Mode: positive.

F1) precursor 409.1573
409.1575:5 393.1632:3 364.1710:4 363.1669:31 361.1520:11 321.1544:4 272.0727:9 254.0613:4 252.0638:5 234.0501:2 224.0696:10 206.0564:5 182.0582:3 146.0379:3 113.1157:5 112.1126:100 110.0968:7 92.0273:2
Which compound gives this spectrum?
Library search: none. No formula scored well. By mass alone: 112.1126 C7H14N+, 110.0968 C7H12N+. Retention time: 3.6 min.

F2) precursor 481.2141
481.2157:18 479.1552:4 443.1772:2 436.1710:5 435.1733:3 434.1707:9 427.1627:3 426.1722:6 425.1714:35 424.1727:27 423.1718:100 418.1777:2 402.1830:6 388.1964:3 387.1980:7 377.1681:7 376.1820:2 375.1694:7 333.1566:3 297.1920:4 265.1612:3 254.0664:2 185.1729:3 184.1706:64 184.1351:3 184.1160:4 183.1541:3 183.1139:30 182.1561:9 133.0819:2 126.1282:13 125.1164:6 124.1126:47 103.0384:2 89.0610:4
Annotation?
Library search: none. No formula scored well. By mass alone: 126.1282 C8H16N+, 124.1126 C8H14N+. Retention time: 3.6 min.

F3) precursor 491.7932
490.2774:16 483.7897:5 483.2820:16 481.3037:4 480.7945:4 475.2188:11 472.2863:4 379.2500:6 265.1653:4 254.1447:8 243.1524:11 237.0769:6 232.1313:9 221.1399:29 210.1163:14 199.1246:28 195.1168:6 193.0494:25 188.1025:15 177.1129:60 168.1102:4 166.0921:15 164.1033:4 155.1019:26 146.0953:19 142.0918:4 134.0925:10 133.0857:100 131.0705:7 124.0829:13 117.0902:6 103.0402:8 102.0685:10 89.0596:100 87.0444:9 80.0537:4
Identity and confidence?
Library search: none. No formula scored well. By mass alone: 131.0705 C6H11O3+, 89.0596 C4H9O2+, 87.0444 C4H7O2+. Retention time: 3.6 min.

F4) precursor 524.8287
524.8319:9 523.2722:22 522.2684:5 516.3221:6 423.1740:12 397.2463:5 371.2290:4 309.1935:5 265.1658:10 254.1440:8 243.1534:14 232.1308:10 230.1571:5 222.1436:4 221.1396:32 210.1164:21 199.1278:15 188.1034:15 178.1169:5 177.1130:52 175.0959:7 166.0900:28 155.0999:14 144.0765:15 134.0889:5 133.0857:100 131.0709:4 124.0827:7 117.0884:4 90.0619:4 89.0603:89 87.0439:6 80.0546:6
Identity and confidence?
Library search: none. No formula scored well. By mass alone: 144.0765 C5H10N3O2+, 89.0603 C4H9O2+, 87.0439 C4H7O2+. Retention time: 3.6 min.

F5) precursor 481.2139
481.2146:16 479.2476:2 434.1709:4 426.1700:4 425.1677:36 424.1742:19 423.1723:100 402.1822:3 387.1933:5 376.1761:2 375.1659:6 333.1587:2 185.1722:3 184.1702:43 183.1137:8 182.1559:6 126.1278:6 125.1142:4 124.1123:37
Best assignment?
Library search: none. Ranked ion formulas (unconfirmed): C27H30FN2O5+ (score 0.10, explains 69%). By mass alone: 126.1278 C8H16N+, 124.1123 C8H14N+. Retention time: 3.6 min.

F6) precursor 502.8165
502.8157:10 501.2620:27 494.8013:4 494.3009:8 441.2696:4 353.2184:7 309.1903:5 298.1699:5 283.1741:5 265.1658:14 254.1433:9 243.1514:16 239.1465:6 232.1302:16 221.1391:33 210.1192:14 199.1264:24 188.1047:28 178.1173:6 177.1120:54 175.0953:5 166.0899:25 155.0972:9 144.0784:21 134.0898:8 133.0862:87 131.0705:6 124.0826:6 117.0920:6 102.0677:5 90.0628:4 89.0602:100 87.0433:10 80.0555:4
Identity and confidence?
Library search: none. No formula scored well. By mass alone: 133.0862 C6H13O3+, 131.0705 C6H11O3+, 89.0602 C4H9O2+. Retention time: 3.6 min.

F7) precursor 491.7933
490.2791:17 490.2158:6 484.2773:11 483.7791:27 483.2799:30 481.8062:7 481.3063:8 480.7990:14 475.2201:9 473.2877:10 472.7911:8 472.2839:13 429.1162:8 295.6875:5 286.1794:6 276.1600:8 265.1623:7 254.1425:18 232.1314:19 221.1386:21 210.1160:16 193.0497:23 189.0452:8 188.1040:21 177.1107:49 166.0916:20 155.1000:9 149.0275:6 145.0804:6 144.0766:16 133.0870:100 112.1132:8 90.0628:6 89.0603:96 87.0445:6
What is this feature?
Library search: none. No formula scored well. By mass alone: 144.0766 C5H10N3O2+, 89.0603 C4H9O2+, 87.0445 C4H7O2+. Retention time: 3.6 min.

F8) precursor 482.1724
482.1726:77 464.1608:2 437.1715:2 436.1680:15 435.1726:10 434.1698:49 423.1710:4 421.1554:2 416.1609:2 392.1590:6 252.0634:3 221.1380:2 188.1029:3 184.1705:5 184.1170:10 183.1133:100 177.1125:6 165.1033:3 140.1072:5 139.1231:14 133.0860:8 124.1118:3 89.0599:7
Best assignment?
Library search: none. Ranked ion formulas (unconfirmed): C25H25FN3O6+ (score 0.36, explains 95%); C28H24N3O5+ (score 0.33, explains 86%). Precursor loses CH2O2 to 436.1680, CH4S to 434.1698. By mass alone: 139.1231 C8H15N2+, 89.0599 C4H9O2+. Retention time: 3.6 min.

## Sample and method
Organism or sample type: Homo sapiens
MS platform: maXis
Study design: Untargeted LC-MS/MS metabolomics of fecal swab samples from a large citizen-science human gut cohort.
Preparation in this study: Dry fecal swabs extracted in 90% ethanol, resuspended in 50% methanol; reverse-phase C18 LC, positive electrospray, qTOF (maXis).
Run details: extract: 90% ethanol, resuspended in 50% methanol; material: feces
Project: AmericanGut3K dataset
